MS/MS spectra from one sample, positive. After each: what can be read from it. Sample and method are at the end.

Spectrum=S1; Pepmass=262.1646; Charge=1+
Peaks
67.0542,40 <C5H7+ (C7H17NO5 lost)>
81.0698,95 <C6H9+ (C6H15NO5 lost)>
86.0962,56 <C5H12N+ (C7H12O5 lost)>
95.0489,93 <C6H7O+ (C6H17NO4 lost)>
95.0853,77 <C7H11+ (C5H13NO5 lost)>
97.0282,43 <C5H5O2+ (C7H19NO3 lost)>
99.0439,51 <C5H7O2+ (C7H17NO3 lost)>
105.0696,52 <C8H9+ (C4H15NO5 lost)>
109.1010,36 <C8H13+ (C4H11NO5 lost)>
123.0439,37 <C7H7O2+ (C5H17NO3 lost)>
133.1009,56 <C10H13+ (C2H11NO5 lost)>
147.1165,82 <C11H15+ (CH9NO5 lost)>
151.0750,100 <C9H11O2+ (C3H13NO3 lost)>
165.0908,76 <C10H13O2+ (C2H11NO3 lost)>
177.0910,41 <C11H13O2+ (CH11NO3 lost)>
181.0854,36 <C10H13O3+ (C2H11NO2 lost)>
203.1061,43
216.0174,66
217.0851,54
245.0809,48
245.1531,74
245.2257,53
Call: Tentative composition C12H24NO5+. A better scan would help confirm this. Confidence 0.78. RT 0.5 min.

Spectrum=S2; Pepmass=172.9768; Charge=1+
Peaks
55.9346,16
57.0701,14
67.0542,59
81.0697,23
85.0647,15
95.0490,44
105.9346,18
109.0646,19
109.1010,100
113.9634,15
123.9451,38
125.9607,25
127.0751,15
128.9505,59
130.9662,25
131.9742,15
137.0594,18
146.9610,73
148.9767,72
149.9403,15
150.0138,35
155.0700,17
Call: Probably not a sample metabolite as such: iron adduct ion, FeC4H7NO3+. Confidence 0.94. RT 0.5 min.

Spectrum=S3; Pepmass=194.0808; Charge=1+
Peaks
69.0698,8 <C5H9+ (C5H3NO3 lost)>
81.0697,9 <C6H9+ (C4H3NO3 lost)>
89.0595,14 <C4H9O2+ (C6H3NO lost)>
95.0489,100 <C6H7O+ (C4H5NO2 lost)>
109.0282,7 <C6H5O2+ (C4H7NO lost)>
109.0645,9 <C7H9O+ (C3H3NO2 lost)>
112.0755,13 <C6H10NO+ (C4H2O2 lost)>
113.9635,12
122.0961,10 <C8H12N+ (C2O3 lost)>
123.0438,13 <C7H7O2+ (C3H5NO lost)>
128.0340,7 <C5H6NO3+ (C5H6 lost)>
131.9739,7
137.0595,21 <C8H9O2+ (C2H3NO lost)>
140.0339,11 <C6H6NO3+ (C4H6 lost)>
144.9971,7
150.0910,21 <C9H12NO+ (CO2 lost)>
151.0751,9 <C9H11O2+ (HNCO lost)>
153.0905,9
154.0495,7 <C7H8NO3+ (C3H4 lost)>
172.9919,17
178.0859,75
179.0697,16
Call: Composition C10H12NO3+; not identified further. A better scan would help confirm this. Confidence 0.97. RT 0.5 min.

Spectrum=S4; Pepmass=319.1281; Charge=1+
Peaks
57.0337,7 <C3H5O+>
67.0542,6 <C5H7+>
79.0541,11 <C6H7+>
91.0541,7 <C7H7+>
95.0490,41 <C6H7O+>
101.0596,10 <C5H9O2+>
105.0697,4
107.0489,10 <C7H7O+>
107.0852,6 <C8H11+>
113.0595,6 <C6H9O2+>
119.0489,37 <C8H7O+>
123.0550,100 <C6H7N2O+ (C10H12O4 lost)>
133.1010,4
137.0595,10 <C8H9O2+ (C8H10N2O3 lost)>
153.0179,11 <C7H5O4+ (C9H14N2O lost)>
155.0335,8 <C7H7O4+ (C9H12N2O lost)>
179.1061,5 <C11H15O2+ (C5H4N2O3 lost)>
207.0648,10 <C11H11O4+ (C5H8N2O lost)>
223.0950,4
272.0796,7
301.1429,15
319.1270,27 <C16H19N2O5+ (precursor)>
Call: Tentative composition C16H19N2O5+. This ion alone may not settle the call. Confidence 0.65. RT 0.5 min.

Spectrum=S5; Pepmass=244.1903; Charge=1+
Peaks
57.0700,3 <C4H9+ (C9H17NO3 lost)>
81.0697,3 <C6H9+ (C7H17NO3 lost)>
85.0646,4 <C5H9O+ (C8H17NO2 lost)>
87.0439,16 <C4H7O2+ (C9H19NO lost)>
100.0755,6 <C5H10NO+ (C8H16O2 lost)>
102.0910,5 <C5H12NO+ (C8H14O2 lost)>
104.0704,18 <C4H10NO2+ (C9H16O lost)>
117.0546,2 <C5H9O3+ (C8H17N lost)>
123.1167,5 <C9H15+ (C4H11NO3 lost)>
144.1016,50 <C7H14NO2+ (C6H12O lost)>
151.0723,31
154.0858,7
163.0726,3
165.0880,7
181.0829,2
181.0969,12
188.1272,3 <C9H18NO3+ (C4H8 lost)>
195.0984,8
208.0961,3
213.1092,4
226.1065,2
244.1902,100 <C13H26NO3+ (precursor)>
Call: Ion C13H26NO3+, likely [M+H]+ of C13H25NO3; structure open. Confidence 0.86. RT 0.5 min.
Chance of each structure for C13H25NO3 [M+H]+: CC(=O)OCCN1C(C)(C)CC(O)CC1(C)C (in silico) (0.09) | CC1(C)CC(O)CC(C)(C)N1CCCC(=O)O (0.03) | other (0.88)

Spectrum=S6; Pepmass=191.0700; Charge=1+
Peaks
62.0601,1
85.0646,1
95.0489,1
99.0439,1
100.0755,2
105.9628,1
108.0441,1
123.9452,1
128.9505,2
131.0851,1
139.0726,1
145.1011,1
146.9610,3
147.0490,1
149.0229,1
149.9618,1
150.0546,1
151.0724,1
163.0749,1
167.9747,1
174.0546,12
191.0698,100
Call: Tentative composition C11H11O3+. A better scan would help confirm this. RT 0.5 min.

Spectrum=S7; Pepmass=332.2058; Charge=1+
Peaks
67.0543,34 <C5H7+>
95.0490,80 <C6H7O+>
95.0855,33 <C7H11+>
109.1009,55 <C8H13+>
113.0594,35 <C6H9O2+>
118.0860,100 <C5H12NO2+>
121.0281,74 <C7H5O2+>
123.0439,58 <C7H7O2+>
135.1169,33 <C10H15+ (C6H15NO6 lost)>
141.0544,47 <C7H9O3+ (C9H21NO3 lost)>
149.0597,33 <C9H9O2+ (C7H21NO4 lost)>
179.0701,29 <C10H11O3+ (C6H19NO3 lost)>
182.0444,30 <C8H8NO4+ (C8H22O2 lost)>
196.0226,38
212.0370,86
268.0468,37
286.0563,87
291.0641,87
292.0656,90
304.1905,31
313.2168,34
314.0685,55
Call: Tentative composition C16H30NO6+. Confidence 0.61. RT 0.5 min.

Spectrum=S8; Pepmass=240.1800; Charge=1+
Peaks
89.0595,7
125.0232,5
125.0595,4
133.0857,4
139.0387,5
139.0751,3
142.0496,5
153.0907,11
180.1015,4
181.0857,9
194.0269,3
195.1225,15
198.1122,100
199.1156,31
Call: Tentative composition C10H26NO5+. A better scan would help confirm this. Some main peaks are unassigned, so the spectrum may be mixed. RT 0.5 min.

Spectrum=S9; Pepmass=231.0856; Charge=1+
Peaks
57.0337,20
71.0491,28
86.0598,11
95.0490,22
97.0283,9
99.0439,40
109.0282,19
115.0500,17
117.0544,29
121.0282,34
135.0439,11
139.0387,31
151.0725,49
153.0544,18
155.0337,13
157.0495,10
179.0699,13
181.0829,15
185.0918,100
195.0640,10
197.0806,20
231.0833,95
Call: Precursor loses 2 H2O to 195.0640, C5H8O4 to 99.0439. Fragments with one fitting formula: 157.0495 C7H9O4+, 155.0337 C7H7O4+, 153.0544 C8H9O3+, 139.0387 C7H7O3+, 117.0544 C5H9O3+, 115.0500 C4H7N2O2+, 109.0282 C6H5O2+, 99.0439 C5H7O2+, 97.0283 C5H5O2+, 95.0490 C6H7O+, 86.0598 C4H8NO+, 71.0491 C4H7O+, 57.0337 C3H5O+. Formula: undetermined. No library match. RT 0.5 min.

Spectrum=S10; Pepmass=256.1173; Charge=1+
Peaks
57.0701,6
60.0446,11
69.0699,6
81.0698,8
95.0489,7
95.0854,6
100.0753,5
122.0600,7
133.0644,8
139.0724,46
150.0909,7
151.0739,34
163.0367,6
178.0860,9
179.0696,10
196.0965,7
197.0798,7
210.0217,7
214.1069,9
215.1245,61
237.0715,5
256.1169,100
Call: Composition C12H18NO5+; not identified further. RT 0.5 min.

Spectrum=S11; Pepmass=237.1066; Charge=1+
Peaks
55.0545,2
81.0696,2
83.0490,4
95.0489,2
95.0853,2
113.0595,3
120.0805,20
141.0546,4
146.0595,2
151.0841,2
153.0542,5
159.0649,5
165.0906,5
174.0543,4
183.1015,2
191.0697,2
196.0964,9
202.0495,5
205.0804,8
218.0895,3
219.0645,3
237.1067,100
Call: Precursor loses CH4O to 205.0804. Fragments with one fitting formula: 159.0649 C7H11O4+, 120.0805 C8H10N+, 95.0853 C7H11+, 95.0489 C6H7O+, 83.0490 C5H7O+, 81.0696 C6H9+, 55.0545 C4H7+. Possible markers: 120.0805 (phenylalanine immonium). Formula: undetermined. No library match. RT 0.5 min.

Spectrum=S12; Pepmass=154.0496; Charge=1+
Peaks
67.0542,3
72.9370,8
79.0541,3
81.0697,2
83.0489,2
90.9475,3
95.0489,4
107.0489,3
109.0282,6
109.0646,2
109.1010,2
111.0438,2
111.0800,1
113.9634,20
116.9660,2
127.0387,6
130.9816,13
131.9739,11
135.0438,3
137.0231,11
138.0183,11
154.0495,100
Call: Composition C7H8NO3+; not identified further. A better scan would help confirm this. RT 0.5 min.

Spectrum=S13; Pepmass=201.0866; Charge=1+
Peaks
79.0541,8 <C6H7+ (C2H6N2O4 lost)>
86.0599,7 <C4H8NO+ (C4H5NO3 lost)>
93.0698,7 <C7H9+ (CH4N2O4 lost)>
119.0854,6
127.0863,8 <C6H11N2O+ (C2H2O3 lost)>
131.9741,13
137.0958,7
139.0727,46
139.0864,23 <C7H11N2O+ (CH2O3 lost)>
140.0700,21 <C7H10NO2+ (CH3NO2 lost)>
149.9845,7
151.0725,11
155.0812,100 <C7H11N2O2+ (CH2O2 lost)>
157.0966,7 <C7H13N2O2+ (CO2 lost)>
159.9692,6
165.0908,22
174.0547,6
177.9795,8
183.0763,84 <C8H11N2O3+ (H2O lost)>
183.1012,14
184.0602,7 <C8H10NO4+ (NH3 lost)>
201.0872,10 <C8H13N2O4+ (precursor)>
Call: Ion C8H13N2O4+, likely [M+H]+ of C8H12N2O4; structure open. Confidence 0.76. RT 0.5 min.

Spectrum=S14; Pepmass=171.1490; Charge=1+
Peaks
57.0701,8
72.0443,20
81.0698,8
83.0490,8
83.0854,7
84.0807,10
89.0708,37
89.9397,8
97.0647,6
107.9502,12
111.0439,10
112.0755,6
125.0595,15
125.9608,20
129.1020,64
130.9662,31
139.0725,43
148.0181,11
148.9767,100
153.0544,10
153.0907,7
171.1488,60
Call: Ion C9H19N2O+, likely [M+H]+ of C9H18N2O; structure open. Some main peaks are unassigned, so the spectrum may be mixed. RT 0.5 min.

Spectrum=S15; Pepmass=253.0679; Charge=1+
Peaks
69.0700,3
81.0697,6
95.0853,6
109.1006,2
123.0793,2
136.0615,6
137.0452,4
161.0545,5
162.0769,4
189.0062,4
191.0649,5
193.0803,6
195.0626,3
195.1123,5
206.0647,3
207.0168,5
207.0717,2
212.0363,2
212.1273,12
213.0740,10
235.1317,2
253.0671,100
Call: Fragments with one fitting formula: 137.0452 C5H5N4O+, 136.0615 C5H6N5+, 95.0853 C7H11+, 81.0697 C6H9+, 69.0700 C5H9+. Possible markers: 136.0615 (protonated adenine). Formula: undetermined. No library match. RT 0.5 min.

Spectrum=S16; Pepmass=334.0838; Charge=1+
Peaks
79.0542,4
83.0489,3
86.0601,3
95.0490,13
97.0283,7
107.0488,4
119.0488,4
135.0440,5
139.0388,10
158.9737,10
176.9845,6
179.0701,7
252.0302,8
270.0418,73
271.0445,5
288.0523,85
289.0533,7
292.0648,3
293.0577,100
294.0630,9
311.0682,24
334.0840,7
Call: Fragments with one fitting formula: 139.0388 C7H7O3+, 97.0283 C5H5O2+, 95.0490 C6H7O+. Formula: undetermined. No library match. RT 0.5 min.

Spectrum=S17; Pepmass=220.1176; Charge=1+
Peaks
60.0445,11 <C2H6NO+ (C7H12O4 lost)>
72.0442,7 <C3H6NO+ (C6H12O4 lost)>
85.0648,8 <C5H9O+ (C4H9NO4 lost)>
86.0962,7 <C5H12N+ (C4H6O5 lost)>
90.0548,100 <C3H8NO2+ (C6H10O3 lost)>
103.0752,7 <C5H11O2+ (C4H7NO3 lost)>
113.0594,7 <C6H9O2+ (C3H9NO3 lost)>
116.0340,15 <C4H6NO3+ (C5H12O2 lost)>
120.0573,8
124.0755,9 <C7H10NO+ (C2H8O4 lost)>
132.1015,9 <C6H14NO2+ (C3H4O3 lost)>
146.0596,16
156.0444,6
173.1279,6
174.0546,32
175.0743,12
180.0626,7
184.0965,22 <C9H14NO3+ (2 H2O lost)>
202.0177,12
202.0494,31
202.1070,37 <C9H16NO4+ (H2O lost)>
220.1164,45 <C9H18NO5+ (precursor)>
Call: Likely pantothenic acid, CC(C)(CO)C(O)C(=O)NCCC(=O)O or a close isomer (C9H17NO5, [M+H]+). Confidence 0.75. RT 0.6 min.
Chance of each structure for C9H17NO5 [M+H]+: pantothenic acid, CC(C)(CO)C(O)C(=O)NCCC(=O)O (0.48) | 3-[(2,4-dihydroxy-4-methylpentanoyl)amino]propanoic acid, CC(C)(O)CC(O)C(=O)NCCC(=O)O (0.04) | CC(C)(CO)C(O)C(=O)OCCC(N)=O (0.03) | other (0.45)

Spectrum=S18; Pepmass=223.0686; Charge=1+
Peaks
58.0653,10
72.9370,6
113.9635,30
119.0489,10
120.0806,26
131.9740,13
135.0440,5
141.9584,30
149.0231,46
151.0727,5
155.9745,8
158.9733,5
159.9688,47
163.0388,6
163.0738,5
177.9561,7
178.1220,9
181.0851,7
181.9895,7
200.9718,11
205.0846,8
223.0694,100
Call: Composition C8H12N2NaO4+; not identified further. This ion alone may not settle the call. RT 0.6 min.

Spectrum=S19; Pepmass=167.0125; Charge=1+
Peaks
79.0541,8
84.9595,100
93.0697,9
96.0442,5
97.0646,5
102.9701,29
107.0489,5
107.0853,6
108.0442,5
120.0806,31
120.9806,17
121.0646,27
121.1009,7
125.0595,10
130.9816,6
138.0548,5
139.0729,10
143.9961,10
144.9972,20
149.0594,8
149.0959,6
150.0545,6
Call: Probably not a sample metabolite as such: calcium adduct ion, CaC5H7N2O2+. A better scan would help confirm this. Confidence 0.84. RT 0.6 min.

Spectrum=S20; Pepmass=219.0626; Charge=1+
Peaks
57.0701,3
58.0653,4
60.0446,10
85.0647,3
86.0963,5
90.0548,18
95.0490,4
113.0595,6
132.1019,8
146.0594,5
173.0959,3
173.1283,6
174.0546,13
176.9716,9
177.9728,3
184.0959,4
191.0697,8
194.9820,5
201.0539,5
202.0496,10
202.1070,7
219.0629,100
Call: Fragments with one fitting formula: 113.0595 C6H9O2+, 95.0490 C6H7O+, 90.0548 C3H8NO2+, 86.0963 C5H12N+, 85.0647 C5H9O+, 60.0446 C2H6NO+, 58.0653 C3H8N+, 57.0701 C4H9+. Possible markers: 86.0963 (leucine or isoleucine immonium). Formula: undetermined. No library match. RT 0.6 min.

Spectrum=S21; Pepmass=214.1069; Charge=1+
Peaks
57.0701,12 <C4H9+ (C6H7NO4 lost)>
81.0334,5 <C5H5O+ (C5H11NO3 lost)>
81.0698,6 <C6H9+ (C4H7NO4 lost)>
83.0490,3
85.0646,7 <C5H9O+ (C5H7NO3 lost)>
86.0962,8 <C5H12N+ (C5H4O4 lost)>
95.0490,4 <C6H7O+ (C4H9NO3 lost)>
95.0853,4 <C7H11+ (C3H5NO4 lost)>
128.9505,5
139.0724,21
141.0544,3
146.9611,5
151.0725,38
154.0858,3
163.0723,10
172.0965,100 <C8H14NO3+ (C2H2O lost)>
173.0999,4
195.0987,3
214.1069,21 <C10H16NO4+ (precursor)>
Call: Ion C10H16NO4+, likely [M+H]+ of C10H15NO4; structure open. Confidence 0.85. RT 0.6 min.

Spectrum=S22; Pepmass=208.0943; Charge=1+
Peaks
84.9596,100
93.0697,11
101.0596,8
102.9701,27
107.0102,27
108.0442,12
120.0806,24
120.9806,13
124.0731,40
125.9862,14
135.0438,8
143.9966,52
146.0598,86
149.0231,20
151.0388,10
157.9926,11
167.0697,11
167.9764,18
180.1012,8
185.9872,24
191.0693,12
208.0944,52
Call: Composition C9H15NNaO3+; not identified further. This ion alone may not settle the call. RT 0.6 min.

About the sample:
Sample origin: Alternaria
MS platform: Q Exactive
Preparation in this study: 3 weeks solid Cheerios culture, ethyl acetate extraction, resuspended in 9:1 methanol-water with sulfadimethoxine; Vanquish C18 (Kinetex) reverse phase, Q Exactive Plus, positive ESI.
Extract: ethyl acetate
Time: 3 weeks
Method: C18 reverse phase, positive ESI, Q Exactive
Material: fungal culture extract
Data set: Chemical and Genetic Fungal Diversity
